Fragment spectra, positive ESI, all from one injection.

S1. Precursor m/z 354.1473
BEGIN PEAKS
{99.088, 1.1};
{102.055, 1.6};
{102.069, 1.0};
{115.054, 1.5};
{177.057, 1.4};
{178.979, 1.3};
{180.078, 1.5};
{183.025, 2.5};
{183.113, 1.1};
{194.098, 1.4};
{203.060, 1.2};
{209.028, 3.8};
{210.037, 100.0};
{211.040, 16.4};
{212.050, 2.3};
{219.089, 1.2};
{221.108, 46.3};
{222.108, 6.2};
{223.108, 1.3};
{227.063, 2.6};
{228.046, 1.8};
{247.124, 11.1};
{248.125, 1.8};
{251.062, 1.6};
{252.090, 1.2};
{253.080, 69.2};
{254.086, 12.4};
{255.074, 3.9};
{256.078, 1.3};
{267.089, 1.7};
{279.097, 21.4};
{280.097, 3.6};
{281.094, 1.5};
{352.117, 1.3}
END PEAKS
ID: Ion formula probably C19H21ClN5+. Another ion of the same compound would help confirm this. tR 2.1 min.

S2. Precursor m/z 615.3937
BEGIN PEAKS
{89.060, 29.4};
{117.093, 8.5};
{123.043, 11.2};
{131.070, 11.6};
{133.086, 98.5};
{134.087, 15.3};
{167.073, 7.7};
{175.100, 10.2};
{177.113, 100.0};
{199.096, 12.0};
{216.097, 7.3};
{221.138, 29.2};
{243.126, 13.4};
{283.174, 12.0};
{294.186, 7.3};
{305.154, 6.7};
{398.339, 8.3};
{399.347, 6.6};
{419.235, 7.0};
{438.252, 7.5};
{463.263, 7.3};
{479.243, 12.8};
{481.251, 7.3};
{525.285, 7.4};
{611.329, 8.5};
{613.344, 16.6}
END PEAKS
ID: Ion formula probably C29H59O13+. tR 2.4 min.
Peak formulas, by exact mass: 399.347 = C24H47O4+ | 305.154 = C21H21O2+ | 283.174 = C12H27O7+ | 221.138 = C10H21O5+ | 199.096 = C10H15O4+ | 177.113 = C8H17O4+ | 133.086 = C6H13O3+ | 131.070 = C6H11O3+ | 123.043 = C7H7O2+ | 89.060 = C4H9O2+

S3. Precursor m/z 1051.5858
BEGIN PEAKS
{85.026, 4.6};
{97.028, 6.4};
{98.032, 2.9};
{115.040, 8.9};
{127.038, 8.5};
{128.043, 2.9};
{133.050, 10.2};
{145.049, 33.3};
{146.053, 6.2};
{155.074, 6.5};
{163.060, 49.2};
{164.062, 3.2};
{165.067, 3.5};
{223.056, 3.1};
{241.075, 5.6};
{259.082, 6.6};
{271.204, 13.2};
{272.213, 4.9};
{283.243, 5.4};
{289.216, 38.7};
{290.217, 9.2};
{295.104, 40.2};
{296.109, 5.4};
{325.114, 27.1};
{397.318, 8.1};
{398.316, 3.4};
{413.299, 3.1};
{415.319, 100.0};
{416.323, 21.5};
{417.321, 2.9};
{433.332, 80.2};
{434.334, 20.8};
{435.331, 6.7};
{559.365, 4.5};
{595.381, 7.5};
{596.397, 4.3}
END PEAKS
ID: [M+NH4]+ of C50H83NO21; a weak lead is Tomatine, CC1CCC2(NC1)OC1CC3C4CCC5CC(OC6OC(CO)C(OC7OC(CO)C(O)C(OC8OCC(O)C(O)C8O)C7OC7OC(CO)C(O)C(O)C7O)C(O)C6O)CCC5(C)C4CCC3(C)C1C2C or something close to it. tR 4.0 min.
Peak formulas, by exact mass: 596.397 = C29H58NO11+ | 433.332 = C27H45O4+ | 325.114 = C12H21O10+ | 289.216 = C19H29O2+ | 283.243 = C21H31+ | 259.082 = C11H15O7+ | 241.075 = C17H9N2+ | 163.060 = C6H11O5+ | 145.049 = C6H9O4+ | 133.050 = C5H9O4+ | 127.038 = C6H7O3+ | 115.040 = C5H7O3+ | 97.028 = C5H5O2+

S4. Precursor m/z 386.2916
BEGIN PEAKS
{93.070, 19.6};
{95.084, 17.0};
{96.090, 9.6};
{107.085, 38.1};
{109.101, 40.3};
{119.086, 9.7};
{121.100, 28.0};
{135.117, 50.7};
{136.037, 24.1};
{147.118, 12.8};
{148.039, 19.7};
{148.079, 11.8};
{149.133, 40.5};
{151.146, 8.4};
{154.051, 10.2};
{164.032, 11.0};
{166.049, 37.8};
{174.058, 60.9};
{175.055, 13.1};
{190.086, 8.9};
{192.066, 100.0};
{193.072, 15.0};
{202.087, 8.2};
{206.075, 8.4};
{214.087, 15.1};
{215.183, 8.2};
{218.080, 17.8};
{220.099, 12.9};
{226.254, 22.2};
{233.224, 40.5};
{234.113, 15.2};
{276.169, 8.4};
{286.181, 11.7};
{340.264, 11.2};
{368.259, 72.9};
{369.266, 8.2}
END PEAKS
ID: Ion formula probably C21H40NO5+. tR 4.9 min.
Peak formulas, by exact mass: 369.266 = C21H37O5+ | 233.224 = C17H29+ | 226.254 = C15H32N+ | 190.086 = C11H12NO2+ | 166.049 = C8H8NO3+ | 154.051 = C7H8NO3+ | 151.146 = C11H19+ | 149.133 = C11H17+ | 148.039 = C8H6NO2+ | 147.118 = C11H15+ | 135.117 = C10H15+ | 121.100 = C9H13+ | 119.086 = C9H11+ | 109.101 = C8H13+ | 107.085 = C8H11+ | 95.084 = C7H11+ | 93.070 = C7H9+

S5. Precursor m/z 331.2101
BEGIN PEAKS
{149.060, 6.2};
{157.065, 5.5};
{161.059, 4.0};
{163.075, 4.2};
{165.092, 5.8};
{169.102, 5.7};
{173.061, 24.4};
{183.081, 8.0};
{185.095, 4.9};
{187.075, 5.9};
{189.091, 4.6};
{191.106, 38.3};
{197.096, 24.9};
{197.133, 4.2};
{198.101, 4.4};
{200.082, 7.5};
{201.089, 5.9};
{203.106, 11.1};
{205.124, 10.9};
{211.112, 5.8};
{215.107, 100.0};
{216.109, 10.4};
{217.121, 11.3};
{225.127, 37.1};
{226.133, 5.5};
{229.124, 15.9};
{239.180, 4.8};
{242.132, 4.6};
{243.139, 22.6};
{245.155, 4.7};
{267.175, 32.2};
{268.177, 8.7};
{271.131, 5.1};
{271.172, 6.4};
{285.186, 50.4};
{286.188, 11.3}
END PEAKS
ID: Ion formula probably C17H31O6+. The call may need more than this one scan. Some main peaks are unassigned, so the spectrum may be mixed. tR 5.0 min.

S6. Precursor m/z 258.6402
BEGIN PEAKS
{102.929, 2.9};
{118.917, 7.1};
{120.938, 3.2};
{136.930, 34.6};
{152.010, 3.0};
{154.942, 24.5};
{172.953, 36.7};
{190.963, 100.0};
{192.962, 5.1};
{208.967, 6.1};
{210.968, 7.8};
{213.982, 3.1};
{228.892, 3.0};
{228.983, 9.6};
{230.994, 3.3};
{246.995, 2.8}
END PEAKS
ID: Likely inorganic or metal-containing ion. tR 5.2 min.

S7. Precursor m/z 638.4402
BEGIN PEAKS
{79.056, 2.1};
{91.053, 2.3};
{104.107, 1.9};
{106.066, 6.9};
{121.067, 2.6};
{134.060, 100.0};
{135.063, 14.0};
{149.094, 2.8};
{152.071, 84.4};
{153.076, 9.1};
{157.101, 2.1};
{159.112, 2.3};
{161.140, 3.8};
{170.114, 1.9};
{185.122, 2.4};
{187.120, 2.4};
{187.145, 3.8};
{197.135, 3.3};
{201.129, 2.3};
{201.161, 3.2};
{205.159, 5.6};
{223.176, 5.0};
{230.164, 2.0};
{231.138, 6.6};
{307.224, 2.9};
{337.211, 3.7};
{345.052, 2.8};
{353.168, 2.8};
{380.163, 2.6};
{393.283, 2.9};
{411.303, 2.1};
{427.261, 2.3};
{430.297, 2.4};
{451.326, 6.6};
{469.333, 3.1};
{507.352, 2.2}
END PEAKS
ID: Ion formula probably C39H60NO6+. tR 5.2 min.
Peak formulas, by exact mass: 231.138 = C15H19O2+ | 205.159 = C14H21O+ | 152.071 = C8H10NO2+ | 134.060 = C8H8NO+ | 106.066 = C7H8N+

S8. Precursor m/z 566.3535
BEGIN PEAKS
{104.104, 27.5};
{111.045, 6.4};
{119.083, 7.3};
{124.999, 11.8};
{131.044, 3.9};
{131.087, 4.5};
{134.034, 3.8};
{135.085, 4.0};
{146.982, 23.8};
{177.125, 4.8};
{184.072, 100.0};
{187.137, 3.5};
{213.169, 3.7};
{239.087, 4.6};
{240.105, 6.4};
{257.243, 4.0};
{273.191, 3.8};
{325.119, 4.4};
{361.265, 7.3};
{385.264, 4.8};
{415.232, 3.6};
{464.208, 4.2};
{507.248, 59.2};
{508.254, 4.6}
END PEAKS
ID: Ion formula probably C29H54NNaO6P+. Another ion of the same compound would help confirm this. tR 5.3 min.
Peak formulas, by exact mass: 325.119 = C14H23NaO5P+ | 177.125 = C10H18NaO+ | 146.982 = C2H5NaO4P+ | 131.087 = C10H11+ | 111.045 = C6H7O2+

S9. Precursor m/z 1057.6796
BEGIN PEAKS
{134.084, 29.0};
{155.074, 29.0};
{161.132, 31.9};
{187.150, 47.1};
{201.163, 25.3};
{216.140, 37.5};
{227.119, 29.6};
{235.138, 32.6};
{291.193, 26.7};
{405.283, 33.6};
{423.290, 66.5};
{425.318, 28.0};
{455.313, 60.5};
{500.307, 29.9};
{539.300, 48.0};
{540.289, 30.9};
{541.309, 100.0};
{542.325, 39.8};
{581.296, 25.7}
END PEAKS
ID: Ion formula probably C52H103N2O15P2+. Another ion of the same compound would help confirm this. tR 5.4 min.
Peak formulas, by exact mass: 216.140 = C14H18NO+ | 201.163 = C15H21+ | 187.150 = C14H19+ | 161.132 = C12H17+

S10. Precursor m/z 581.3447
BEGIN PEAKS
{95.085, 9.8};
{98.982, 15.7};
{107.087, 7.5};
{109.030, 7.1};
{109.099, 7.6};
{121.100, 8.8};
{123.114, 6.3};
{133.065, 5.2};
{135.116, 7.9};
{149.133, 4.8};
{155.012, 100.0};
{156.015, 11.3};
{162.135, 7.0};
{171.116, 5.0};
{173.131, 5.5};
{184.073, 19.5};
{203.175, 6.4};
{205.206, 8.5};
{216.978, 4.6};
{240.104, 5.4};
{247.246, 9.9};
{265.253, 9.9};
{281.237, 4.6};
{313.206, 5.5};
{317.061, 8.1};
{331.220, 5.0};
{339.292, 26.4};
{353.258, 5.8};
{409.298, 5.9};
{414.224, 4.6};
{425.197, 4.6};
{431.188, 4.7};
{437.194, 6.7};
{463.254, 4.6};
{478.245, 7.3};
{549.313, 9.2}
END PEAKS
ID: Ion formula probably C28H54O10P+. tR 5.4 min.
Peak formulas, by exact mass: 549.313 = C27H50O9P+ | 437.194 = C19H34O9P+ | 425.197 = C18H34O9P+ | 409.298 = C24H41O5+ | 339.292 = C21H39O3+ | 265.253 = C18H33O+ | 173.131 = C13H17+ | 171.116 = C13H15+ | 149.133 = C11H17+ | 135.116 = C10H15+ | 133.065 = C9H9O+ | 121.100 = C9H13+ | 109.099 = C8H13+ | 109.030 = C6H5O2+ | 107.087 = C8H11+ | 95.085 = C7H11+

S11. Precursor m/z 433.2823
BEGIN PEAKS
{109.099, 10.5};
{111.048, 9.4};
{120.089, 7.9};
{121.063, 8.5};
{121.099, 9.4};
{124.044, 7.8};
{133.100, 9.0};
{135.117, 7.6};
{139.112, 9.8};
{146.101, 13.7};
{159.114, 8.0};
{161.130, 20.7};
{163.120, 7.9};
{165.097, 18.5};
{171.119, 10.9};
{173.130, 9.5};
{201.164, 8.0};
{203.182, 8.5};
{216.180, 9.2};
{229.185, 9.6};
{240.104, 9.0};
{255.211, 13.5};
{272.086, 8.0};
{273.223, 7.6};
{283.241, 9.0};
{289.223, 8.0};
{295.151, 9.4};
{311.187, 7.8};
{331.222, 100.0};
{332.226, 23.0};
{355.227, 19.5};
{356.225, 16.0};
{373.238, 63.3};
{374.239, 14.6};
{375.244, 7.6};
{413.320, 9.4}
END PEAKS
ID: Ion formula probably C28H37N2O2+. tR 5.5 min.

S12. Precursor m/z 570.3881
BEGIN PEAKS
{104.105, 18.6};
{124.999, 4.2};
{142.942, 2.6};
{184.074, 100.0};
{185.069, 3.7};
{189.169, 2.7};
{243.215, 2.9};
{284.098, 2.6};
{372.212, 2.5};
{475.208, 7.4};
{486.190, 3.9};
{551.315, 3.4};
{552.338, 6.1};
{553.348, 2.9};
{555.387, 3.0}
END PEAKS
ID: Ion formula probably C31H57NO6P+. tR 5.9 min.
Peak formulas, by exact mass: 124.999 = C2H6O4P+

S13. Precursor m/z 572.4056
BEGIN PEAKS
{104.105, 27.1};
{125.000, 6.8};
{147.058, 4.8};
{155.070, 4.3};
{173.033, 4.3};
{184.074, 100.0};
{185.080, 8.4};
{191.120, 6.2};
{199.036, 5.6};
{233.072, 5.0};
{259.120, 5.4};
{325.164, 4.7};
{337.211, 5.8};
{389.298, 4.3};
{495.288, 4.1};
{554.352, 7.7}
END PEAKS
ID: A weak lead: LPC 23:2 or its isomer PC O-23:2, C31H60NO7P, [M+H-H2O]+. tR 6.2 min.
Peak formulas, by exact mass: 337.211 = C16H34O5P+ | 199.036 = C5H12O6P+ | 155.070 = C8H11O3+ | 125.000 = C2H6O4P+ | 104.105 = C5H14NO+

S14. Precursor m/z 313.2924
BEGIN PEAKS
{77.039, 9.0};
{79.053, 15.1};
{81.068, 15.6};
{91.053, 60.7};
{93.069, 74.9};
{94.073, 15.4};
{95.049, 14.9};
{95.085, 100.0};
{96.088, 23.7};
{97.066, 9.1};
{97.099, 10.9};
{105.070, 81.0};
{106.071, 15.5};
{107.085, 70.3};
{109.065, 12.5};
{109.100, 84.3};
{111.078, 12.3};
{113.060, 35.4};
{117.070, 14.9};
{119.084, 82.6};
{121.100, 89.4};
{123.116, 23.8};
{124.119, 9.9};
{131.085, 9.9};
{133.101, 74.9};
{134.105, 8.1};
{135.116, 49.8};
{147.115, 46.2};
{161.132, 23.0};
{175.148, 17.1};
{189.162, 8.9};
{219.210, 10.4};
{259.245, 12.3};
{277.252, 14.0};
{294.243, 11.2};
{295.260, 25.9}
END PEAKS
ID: Ion formula probably C23H37+. A better scan would help confirm this. tR 6.4 min.
Peak formulas, by exact mass: 219.210 = C16H27+ | 189.162 = C14H21+ | 175.148 = C13H19+ | 161.132 = C12H17+ | 147.115 = C11H15+ | 135.116 = C10H15+ | 133.101 = C10H13+ | 131.085 = C10H11+ | 123.116 = C9H15+ | 121.100 = C9H13+ | 119.084 = C9H11+ | 117.070 = C9H9+ | 109.100 = C8H13+ | 107.085 = C8H11+ | 105.070 = C8H9+ | 95.085 = C7H11+ | 93.069 = C7H9+ | 91.053 = C7H7+ | 81.068 = C6H9+ | 79.053 = C6H7+ | 77.039 = C6H5+

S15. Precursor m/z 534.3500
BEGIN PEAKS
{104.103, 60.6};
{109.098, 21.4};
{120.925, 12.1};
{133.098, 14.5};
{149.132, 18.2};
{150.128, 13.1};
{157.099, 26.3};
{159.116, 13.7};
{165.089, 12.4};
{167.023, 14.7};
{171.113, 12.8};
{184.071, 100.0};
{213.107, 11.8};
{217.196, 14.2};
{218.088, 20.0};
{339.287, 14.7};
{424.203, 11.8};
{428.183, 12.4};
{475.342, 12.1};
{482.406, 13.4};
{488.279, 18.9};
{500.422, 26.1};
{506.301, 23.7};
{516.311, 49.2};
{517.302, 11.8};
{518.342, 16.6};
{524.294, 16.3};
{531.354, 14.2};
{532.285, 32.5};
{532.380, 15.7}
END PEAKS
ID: Ion formula probably C27H53NO7P+. tR 6.8 min.

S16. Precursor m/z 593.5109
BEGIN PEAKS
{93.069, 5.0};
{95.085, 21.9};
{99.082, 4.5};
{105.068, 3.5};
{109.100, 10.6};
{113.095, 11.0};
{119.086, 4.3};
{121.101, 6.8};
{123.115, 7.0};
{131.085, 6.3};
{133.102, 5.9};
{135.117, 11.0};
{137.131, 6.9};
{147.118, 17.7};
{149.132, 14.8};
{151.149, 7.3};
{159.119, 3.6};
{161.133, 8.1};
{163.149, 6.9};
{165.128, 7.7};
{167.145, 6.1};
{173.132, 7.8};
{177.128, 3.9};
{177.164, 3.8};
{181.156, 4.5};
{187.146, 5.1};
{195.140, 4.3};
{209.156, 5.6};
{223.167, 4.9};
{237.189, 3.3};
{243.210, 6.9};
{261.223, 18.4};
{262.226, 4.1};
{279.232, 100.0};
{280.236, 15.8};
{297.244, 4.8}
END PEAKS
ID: Ion formula probably C37H69O5+. The call may need more than this one scan. tR 6.8 min.
Structure candidates for C37H68O5 [M+H]+, most likely first: 12% CCCCCCC(O)CC=CCCCCCCCC(=O)OC(CC=CCCCCCCCC(=O)OC)CCCCCC | 88% none of these
Peak formulas, by exact mass: 297.244 = C18H33O3+ | 279.232 = C18H31O2+ | 261.223 = C18H29O+ | 243.210 = C18H27+ | 223.167 = C14H23O2+ | 209.156 = C13H21O2+ | 195.140 = C12H19O2+ | 187.146 = C14H19+ | 173.132 = C13H17+ | 167.145 = C11H19O+ | 165.128 = C11H17O+ | 163.149 = C12H19+ | 161.133 = C12H17+ | 151.149 = C11H19+ | 149.132 = C11H17+ | 147.118 = C11H15+ | 137.131 = C10H17+ | 135.117 = C10H15+ | 133.102 = C10H13+ | 131.085 = C10H11+ | 123.115 = C9H15+ | 121.101 = C9H13+ | 119.086 = C9H11+ | 113.095 = C7H13O+ | 109.100 = C8H13+ | 99.082 = C6H11O+ | 95.085 = C7H11+ | 93.069 = C7H9+

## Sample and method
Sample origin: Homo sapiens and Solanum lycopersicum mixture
Acquired on: maXis
Run details: extract: 70/30 methanol/water, SPE Oasis HLB; material: mixture of human serum (NIST SRM 1950), human fecal extracts and tomato seedling extract; serum percent: 25
Data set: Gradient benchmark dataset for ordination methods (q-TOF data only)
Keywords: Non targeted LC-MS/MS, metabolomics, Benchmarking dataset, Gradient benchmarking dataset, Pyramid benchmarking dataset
